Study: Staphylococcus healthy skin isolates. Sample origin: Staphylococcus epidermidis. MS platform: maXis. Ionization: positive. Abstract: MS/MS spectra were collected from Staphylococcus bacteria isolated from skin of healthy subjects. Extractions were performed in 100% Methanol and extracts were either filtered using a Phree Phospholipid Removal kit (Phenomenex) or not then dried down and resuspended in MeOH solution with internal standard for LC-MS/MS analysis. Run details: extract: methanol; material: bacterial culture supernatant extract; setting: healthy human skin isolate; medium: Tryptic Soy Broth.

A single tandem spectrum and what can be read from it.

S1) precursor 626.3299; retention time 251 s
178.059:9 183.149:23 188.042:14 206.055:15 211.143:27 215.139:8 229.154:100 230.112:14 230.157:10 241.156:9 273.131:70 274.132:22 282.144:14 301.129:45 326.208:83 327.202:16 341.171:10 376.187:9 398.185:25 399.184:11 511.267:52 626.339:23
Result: Ion C31H44N7O7+, likely [M+H]+ of C31H43N7O7; structure open. Class: Carboxylic acids and derivatives. This scan alone may not settle the call.
Peak formulas, by exact mass: 398.185 C20H24N5O4+; 327.202 C15H27N4O4+; 229.154 C11H21N2O3+; 215.139 C10H19N2O3+; 211.143 C11H19N2O2+; 206.055 C9H8N3O3+; 183.149 C10H19N2O+
